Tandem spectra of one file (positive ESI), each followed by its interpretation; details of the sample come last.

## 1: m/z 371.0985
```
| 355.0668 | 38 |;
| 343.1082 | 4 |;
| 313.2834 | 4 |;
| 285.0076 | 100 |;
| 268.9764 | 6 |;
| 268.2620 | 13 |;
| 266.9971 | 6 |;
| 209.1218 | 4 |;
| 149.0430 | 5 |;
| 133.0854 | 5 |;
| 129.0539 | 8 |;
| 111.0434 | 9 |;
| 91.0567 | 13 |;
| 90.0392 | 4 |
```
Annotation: Fragments with one fitting formula: 133.0854 C6H13O3+, 129.0539 C6H9O3+, 111.0434 C6H7O2+. Retention 1.5 min.

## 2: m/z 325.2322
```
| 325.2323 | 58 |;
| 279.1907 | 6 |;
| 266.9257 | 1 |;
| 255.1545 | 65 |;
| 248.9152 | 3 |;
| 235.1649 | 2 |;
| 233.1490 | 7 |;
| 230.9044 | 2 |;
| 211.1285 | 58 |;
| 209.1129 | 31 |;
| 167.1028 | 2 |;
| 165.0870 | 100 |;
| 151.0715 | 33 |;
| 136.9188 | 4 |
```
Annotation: Tentative formulas, best first: C17H34NaO4+ 0.27. Retention 6.4 min.

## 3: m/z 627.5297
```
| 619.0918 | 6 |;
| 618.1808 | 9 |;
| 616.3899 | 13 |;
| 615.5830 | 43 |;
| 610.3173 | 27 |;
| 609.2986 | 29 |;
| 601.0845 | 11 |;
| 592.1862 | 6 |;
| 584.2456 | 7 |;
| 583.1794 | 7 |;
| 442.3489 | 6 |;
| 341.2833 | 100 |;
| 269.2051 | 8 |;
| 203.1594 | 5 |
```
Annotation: Best ion formula, uncertain: C41H71O4+. Retention 1.4 min.

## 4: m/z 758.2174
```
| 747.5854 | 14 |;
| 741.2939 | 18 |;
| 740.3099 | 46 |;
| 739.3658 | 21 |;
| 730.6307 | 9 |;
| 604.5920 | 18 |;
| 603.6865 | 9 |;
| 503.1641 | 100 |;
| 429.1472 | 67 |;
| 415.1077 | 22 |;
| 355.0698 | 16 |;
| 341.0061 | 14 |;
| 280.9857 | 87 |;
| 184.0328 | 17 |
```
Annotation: Likely siloxane background ion. This scan alone may not settle the call. Retention 2.8 min.

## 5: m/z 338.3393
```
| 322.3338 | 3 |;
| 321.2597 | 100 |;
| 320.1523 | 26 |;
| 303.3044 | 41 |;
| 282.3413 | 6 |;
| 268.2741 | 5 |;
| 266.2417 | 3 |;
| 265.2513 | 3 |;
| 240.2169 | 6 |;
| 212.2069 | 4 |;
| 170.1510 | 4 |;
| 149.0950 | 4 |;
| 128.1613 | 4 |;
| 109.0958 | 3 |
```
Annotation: Composition C22H44NO+; not identified further. This scan alone may not settle the call. Some main peaks are unassigned, so the spectrum may be mixed. Retention 1.2 min.

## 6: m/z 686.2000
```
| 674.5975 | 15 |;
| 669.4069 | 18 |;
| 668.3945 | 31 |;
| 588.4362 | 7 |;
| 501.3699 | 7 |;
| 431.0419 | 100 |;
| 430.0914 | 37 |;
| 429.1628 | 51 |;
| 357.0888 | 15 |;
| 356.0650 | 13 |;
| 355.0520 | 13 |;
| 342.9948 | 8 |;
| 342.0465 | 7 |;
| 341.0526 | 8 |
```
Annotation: Tentative formulas, best first: C31H37NNaO15+ 0.27. Retention 2.3 min.

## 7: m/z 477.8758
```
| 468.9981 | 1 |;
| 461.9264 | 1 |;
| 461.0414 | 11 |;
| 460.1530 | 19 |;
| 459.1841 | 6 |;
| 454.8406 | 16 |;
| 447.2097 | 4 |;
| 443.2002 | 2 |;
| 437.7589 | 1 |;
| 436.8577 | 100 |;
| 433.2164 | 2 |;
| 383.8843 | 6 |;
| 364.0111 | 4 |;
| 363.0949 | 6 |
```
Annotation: Likely inorganic or metal-containing ion. This scan alone may not settle the call. Retention 6.3 min.

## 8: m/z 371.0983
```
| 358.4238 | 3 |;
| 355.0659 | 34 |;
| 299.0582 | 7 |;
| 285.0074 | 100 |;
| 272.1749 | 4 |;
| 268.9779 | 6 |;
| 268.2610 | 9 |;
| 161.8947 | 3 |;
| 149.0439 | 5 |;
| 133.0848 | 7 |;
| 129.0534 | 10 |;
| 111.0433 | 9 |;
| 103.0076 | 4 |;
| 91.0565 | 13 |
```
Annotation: Fragments with one fitting formula: 133.0848 C6H13O3+, 111.0433 C6H7O2+. Retention 2.6 min.

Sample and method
Organism or sample type: Homo sapiens
MS platform: LTQ Orbitrap Velos
Preparation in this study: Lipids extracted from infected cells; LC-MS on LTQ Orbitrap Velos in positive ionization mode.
Sample: material: cells; treatment: icSARS-CoV infection; time: 60 h post-infection; strain: 2B4; dose: MOI 5; method: lipidomics, positive ionization, LTQ Orbitrap Velos
Study: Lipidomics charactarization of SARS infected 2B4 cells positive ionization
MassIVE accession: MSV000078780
